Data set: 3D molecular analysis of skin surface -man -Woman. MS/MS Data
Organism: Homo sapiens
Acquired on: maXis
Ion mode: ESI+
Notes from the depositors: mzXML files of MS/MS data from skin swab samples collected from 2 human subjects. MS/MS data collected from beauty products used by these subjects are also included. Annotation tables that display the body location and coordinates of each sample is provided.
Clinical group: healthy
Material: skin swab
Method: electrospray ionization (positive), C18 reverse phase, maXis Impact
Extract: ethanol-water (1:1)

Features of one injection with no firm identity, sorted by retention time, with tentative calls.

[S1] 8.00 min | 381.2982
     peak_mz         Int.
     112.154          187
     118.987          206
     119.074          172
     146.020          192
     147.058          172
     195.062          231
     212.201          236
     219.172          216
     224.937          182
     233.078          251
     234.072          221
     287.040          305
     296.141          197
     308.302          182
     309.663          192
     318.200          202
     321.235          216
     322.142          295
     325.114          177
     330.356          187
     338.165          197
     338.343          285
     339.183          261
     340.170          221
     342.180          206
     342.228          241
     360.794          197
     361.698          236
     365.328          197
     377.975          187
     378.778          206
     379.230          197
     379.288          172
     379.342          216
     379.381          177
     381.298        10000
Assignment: Ion formula probably C21H42NaO4+. This ion alone may not settle the call.

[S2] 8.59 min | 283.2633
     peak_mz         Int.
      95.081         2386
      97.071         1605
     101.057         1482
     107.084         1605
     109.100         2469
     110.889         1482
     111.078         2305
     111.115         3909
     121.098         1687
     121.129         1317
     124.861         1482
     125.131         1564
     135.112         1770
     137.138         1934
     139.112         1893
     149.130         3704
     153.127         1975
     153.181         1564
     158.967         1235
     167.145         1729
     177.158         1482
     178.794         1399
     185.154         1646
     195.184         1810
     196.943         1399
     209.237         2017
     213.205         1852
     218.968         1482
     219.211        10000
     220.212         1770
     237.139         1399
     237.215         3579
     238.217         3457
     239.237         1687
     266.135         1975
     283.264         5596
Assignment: The ion is C18H35O2+. Much of the strong signal is not assigned to this ion.

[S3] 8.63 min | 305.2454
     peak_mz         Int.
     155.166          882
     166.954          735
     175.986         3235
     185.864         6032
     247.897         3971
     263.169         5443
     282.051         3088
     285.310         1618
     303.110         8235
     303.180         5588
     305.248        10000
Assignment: The ion is C18H34NaO2+. This ion alone may not settle the call.

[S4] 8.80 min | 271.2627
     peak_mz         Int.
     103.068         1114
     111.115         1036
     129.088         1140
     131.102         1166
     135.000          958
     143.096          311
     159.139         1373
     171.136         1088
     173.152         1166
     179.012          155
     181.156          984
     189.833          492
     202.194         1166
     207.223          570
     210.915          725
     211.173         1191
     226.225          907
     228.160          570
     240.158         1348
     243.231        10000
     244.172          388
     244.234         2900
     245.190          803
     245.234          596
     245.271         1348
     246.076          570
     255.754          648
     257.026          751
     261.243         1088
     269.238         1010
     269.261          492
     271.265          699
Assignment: Ion formula probably C17H35O2+.

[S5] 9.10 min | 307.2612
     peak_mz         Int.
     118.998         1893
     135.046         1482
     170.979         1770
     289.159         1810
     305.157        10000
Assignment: Ion formula probably C18H36NaO2+. This ion alone may not settle the call. Much of the strong signal is not assigned to this ion.

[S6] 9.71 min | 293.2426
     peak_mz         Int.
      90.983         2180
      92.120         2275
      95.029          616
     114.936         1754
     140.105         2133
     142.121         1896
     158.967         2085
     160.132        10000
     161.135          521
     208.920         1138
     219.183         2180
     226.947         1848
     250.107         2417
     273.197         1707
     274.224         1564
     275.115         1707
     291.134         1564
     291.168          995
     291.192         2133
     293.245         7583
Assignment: [M+H]+ of C14H32N2O4, probably Edetol, CC(O)CN(CCN(CC(C)O)CC(C)O)CC(C)O.
